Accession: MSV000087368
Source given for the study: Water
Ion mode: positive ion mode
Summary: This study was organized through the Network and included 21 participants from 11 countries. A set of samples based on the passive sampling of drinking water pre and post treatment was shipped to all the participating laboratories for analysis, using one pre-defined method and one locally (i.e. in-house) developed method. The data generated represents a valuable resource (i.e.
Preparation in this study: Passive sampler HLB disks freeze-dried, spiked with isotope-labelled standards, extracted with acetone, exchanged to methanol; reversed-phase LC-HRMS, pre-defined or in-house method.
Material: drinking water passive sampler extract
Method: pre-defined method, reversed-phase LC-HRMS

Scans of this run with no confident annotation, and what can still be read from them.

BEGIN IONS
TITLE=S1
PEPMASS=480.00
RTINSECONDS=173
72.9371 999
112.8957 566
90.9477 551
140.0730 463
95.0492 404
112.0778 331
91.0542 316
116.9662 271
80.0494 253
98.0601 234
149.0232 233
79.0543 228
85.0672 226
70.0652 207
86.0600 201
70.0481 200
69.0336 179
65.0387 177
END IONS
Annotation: Fragments with one fitting formula: 98.0601 C5H8NO+, 95.0492 C6H7O+, 91.0542 C7H7+, 86.0600 C4H8NO+, 80.0494 C5H6N+, 79.0543 C6H7+, 70.0652 C4H8N+, 69.0336 C4H5O+, 65.0387 C5H5+. Possible markers: 91.0542 (benzyl or tropylium), 70.0652 (proline immonium).

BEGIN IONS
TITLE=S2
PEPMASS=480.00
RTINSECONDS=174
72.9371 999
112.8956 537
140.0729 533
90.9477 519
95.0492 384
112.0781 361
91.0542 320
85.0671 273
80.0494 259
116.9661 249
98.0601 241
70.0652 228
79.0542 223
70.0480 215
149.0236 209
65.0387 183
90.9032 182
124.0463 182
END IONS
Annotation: Fragments with one fitting formula: 98.0601 C5H8NO+, 95.0492 C6H7O+, 91.0542 C7H7+, 80.0494 C5H6N+, 79.0542 C6H7+, 70.0652 C4H8N+, 65.0387 C5H5+. Possible markers: 91.0542 (benzyl or tropylium), 70.0652 (proline immonium).

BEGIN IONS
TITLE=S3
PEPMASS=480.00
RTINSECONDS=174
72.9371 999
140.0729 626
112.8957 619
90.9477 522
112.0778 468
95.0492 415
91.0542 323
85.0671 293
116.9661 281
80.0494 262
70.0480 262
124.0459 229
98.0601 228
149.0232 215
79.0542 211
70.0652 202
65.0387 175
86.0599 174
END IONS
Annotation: Fragments with one fitting formula: 149.0232 C8H5O3+, 98.0601 C5H8NO+, 95.0492 C6H7O+, 91.0542 C7H7+, 86.0599 C4H8NO+, 80.0494 C5H6N+, 79.0542 C6H7+, 70.0652 C4H8N+, 65.0387 C5H5+. Possible markers: 149.0232 (phthalate), 91.0542 (benzyl or tropylium), 70.0652 (proline immonium).
